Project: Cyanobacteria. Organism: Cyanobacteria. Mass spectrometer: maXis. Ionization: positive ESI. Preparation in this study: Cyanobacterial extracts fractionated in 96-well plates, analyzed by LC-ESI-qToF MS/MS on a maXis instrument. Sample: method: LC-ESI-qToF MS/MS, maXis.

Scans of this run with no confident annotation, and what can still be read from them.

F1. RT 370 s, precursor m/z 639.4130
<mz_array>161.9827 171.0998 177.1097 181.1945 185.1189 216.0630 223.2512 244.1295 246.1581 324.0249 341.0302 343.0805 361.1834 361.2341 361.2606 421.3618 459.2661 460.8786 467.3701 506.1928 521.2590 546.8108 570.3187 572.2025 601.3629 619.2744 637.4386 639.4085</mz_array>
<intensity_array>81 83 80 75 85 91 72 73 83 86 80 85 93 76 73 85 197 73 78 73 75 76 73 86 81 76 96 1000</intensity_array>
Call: Ion formula probably C33H60NaO10+. Another ion of the same compound would help confirm this.

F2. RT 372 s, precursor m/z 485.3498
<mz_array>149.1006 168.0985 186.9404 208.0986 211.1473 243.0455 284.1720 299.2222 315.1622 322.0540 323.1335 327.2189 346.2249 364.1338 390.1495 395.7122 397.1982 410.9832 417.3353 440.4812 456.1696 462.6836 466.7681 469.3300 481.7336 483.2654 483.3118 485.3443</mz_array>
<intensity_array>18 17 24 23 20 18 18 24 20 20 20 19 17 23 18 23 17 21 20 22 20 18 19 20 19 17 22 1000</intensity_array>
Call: Ion formula probably C27H49O7+. This scan alone may not settle the call.

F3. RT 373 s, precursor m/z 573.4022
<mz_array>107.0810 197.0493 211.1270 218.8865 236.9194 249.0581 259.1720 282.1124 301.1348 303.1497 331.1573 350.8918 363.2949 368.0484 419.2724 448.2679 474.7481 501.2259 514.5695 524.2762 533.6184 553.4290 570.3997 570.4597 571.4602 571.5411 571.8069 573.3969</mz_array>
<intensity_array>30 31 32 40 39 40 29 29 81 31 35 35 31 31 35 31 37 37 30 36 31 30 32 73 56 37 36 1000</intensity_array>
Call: Ion formula probably C31H57O9+. Another ion of the same compound would help confirm this.

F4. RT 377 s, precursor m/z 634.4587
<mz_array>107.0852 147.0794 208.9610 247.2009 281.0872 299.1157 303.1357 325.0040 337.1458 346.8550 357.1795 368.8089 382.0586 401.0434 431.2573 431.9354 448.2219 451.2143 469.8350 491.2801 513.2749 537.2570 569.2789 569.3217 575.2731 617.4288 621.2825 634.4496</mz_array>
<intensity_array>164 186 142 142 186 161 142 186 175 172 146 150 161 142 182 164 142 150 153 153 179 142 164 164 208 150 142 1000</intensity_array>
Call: Ion formula probably C33H64NO10+. This scan alone may not settle the call.

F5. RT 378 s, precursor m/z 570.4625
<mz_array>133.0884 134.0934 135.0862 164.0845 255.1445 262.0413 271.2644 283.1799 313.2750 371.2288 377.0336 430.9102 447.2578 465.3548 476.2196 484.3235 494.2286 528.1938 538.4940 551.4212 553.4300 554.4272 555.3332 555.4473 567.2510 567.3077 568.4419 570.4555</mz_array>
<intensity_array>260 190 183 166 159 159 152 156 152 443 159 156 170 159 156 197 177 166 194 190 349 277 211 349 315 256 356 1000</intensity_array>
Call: Ion formula probably C29H64NO9+. This scan alone may not settle the call.

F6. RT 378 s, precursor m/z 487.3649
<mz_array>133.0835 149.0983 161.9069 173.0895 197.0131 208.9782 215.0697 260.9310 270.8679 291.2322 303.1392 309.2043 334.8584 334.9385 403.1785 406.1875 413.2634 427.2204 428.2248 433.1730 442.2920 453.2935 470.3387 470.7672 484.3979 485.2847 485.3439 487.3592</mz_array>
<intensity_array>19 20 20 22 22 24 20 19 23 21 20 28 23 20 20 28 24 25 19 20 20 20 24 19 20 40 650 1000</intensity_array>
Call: Ion formula probably C25H52NaO7+. Another ion of the same compound would help confirm this.

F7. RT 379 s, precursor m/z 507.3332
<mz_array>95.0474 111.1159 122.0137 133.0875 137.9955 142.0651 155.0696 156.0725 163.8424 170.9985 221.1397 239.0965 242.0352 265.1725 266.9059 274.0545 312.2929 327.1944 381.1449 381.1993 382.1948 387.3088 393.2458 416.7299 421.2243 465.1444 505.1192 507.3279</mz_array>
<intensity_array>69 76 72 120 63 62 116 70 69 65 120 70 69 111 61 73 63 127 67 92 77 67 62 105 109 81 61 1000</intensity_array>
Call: Ion formula probably C29H47O7+. This scan alone may not settle the call.

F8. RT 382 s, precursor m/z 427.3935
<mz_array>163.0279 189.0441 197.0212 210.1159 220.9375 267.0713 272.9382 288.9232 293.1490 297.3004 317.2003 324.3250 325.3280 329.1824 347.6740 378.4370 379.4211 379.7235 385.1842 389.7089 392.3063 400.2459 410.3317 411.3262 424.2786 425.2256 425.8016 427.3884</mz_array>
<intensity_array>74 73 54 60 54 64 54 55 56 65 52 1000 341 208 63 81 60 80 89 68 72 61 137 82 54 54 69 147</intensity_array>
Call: Tentatively carboxymethyl-dimethyl-[3-(octadecanoylamino)propyl]azanium, CCCCCCCCCCCCCCCCCC(=O)NCCC[N+](C)(C)CC(=O)[O-] or a related isomer (C25H50N2O3, [M+H]+). This scan alone may not settle the call. (p = 0.54).
Peak assignments: 427.3884: C25H51N2O3+ precursor; 324.3250: C21H42NO+ (loss of C4H9NO2)
Ranked candidates for C25H50N2O3 [M+H]+: 54% carboxymethyl-dimethyl-[3-(octadecanoylamino)propyl]azanium, CCCCCCCCCCCCCCCCCC(=O)NCCC[N+](C)(C)CC(=O)[O-]; 4% CC(C)CCCCCCCCCCCCCCC(=O)NCCC[N+](C)(C)CC(=O)[O-]; 42% other

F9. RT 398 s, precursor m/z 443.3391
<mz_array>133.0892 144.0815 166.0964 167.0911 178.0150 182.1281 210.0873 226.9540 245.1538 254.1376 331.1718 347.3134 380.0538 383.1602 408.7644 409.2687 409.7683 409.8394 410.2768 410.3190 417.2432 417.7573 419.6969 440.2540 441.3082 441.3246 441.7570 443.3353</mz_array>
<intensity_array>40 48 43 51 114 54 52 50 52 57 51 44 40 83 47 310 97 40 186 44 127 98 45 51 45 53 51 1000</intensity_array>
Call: Ion formula probably C23H48NaO6+. Another ion of the same compound would help confirm this.

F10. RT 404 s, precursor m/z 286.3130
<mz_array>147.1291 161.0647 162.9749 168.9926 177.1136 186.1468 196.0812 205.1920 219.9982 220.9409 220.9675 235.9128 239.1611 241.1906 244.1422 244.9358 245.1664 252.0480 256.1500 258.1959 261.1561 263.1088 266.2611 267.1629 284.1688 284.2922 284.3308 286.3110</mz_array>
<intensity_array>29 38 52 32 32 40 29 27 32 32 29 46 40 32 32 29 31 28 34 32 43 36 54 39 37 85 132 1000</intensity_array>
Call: Ion formula probably C18H40NO+. This scan alone may not settle the call.

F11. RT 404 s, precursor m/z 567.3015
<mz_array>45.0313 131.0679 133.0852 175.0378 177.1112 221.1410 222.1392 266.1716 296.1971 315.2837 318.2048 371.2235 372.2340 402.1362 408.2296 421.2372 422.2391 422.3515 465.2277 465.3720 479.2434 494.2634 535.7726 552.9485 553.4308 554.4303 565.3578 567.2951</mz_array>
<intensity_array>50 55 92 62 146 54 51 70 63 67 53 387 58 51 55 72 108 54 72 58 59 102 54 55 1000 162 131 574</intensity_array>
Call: Ion formula probably C34H39N4O4+. This scan alone may not settle the call.

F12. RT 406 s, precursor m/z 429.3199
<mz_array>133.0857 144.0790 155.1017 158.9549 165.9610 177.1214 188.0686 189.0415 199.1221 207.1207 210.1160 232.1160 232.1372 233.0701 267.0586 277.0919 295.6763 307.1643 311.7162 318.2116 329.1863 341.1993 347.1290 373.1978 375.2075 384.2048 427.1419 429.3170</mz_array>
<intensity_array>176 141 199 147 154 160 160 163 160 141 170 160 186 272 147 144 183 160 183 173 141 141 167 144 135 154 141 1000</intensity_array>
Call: Ion formula probably C22H46NaO6+. Another ion of the same compound would help confirm this. Much of the strong signal is not assigned to this ion.

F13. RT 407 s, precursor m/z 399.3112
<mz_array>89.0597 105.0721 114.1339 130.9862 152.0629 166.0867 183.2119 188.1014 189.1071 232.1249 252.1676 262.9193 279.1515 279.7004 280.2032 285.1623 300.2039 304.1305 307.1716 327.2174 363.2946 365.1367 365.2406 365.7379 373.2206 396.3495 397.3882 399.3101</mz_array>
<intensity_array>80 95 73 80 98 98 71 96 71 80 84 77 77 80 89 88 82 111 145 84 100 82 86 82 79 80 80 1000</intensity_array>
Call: Ion formula probably C21H44NaO5+. Another ion of the same compound would help confirm this.

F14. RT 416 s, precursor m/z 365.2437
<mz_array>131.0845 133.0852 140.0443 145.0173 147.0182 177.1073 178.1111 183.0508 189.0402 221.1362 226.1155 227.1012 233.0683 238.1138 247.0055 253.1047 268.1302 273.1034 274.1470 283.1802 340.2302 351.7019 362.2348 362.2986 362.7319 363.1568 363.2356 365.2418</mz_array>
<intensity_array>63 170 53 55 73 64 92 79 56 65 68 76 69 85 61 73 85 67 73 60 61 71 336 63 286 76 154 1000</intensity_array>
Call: Ion formula probably C23H34NaO2+. Another ion of the same compound would help confirm this.

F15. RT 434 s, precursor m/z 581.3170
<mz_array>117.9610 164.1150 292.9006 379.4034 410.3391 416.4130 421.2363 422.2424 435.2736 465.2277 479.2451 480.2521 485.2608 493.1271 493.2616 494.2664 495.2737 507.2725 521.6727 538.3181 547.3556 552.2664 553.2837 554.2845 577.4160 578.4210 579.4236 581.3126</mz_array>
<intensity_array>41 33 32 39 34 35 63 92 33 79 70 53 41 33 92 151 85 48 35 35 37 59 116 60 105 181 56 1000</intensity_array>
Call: Likely formula C35H40N4O4 ([M+H]+, ion C35H41N4O4+). This scan alone may not settle the call. (p = 0.74).
Peak assignments: 581.3126: C35H41N4O4+ precursor; 553.2837: C33H37N4O4+ (loss of C2H4); 507.2725: C32H35N4O2+ (loss of C3H6O2); 495.2737: C31H35N4O2+ (loss of C4H6O2); 494.2664: C33H36NO3+ (loss of C2H5N3O); 493.2616: C31H33N4O2+ (loss of C4H8O2); 485.2608: C34H33N2O+ (loss of CH8N2O3); 480.2521: C32H34NO3+ (loss of C3H7N3O); 479.2451: C30H31N4O2+ (loss of C5H10O2); 435.2736: C26H35N4O2+ (loss of C9H6O2); 422.2424: C25H32N3O3+ (loss of C10H9NO)

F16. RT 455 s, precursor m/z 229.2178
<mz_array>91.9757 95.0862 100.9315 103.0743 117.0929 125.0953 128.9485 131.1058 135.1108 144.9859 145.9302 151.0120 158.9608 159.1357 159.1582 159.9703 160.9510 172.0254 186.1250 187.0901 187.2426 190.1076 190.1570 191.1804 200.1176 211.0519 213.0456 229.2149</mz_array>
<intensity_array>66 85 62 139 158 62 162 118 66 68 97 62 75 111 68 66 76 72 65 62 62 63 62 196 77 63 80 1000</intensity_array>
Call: Composition C14H29O2+; not identified further. This scan alone may not settle the call.

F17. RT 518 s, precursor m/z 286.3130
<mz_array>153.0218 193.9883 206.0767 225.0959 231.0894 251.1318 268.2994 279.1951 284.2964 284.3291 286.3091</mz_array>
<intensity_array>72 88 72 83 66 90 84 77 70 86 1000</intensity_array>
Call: Ion formula probably C18H40NO+. This scan alone may not settle the call.

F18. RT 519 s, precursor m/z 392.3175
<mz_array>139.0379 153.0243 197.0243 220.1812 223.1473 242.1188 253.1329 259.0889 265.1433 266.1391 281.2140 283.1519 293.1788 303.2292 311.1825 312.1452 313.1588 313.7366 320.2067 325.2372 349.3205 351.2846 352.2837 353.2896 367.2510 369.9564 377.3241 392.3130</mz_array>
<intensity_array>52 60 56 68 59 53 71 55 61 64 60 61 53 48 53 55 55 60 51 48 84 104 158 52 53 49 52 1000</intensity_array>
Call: Composition C22H43NNaO3+; not identified further. Another ion of the same compound would help confirm this.

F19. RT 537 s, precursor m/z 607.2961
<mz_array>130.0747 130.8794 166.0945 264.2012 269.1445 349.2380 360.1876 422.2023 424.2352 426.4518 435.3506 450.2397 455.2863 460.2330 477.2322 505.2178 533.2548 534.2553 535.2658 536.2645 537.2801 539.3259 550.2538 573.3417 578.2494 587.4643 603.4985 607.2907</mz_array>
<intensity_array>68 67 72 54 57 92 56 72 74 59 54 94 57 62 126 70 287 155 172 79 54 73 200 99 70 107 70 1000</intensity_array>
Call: Ion formula probably C36H39N4O5+. Another ion of the same compound would help confirm this. (p = 0.62).
Peak assignments: 607.2907: C36H39N4O5+ precursor; 550.2538: C35H36NO5+ (loss of CH3N3); 535.2658: C33H35N4O3+ (loss of C3H4O2); 533.2548: C33H33N4O3+ (loss of C3H6O2); 460.2330: C31H30N3O+ (loss of C5H9NO4)
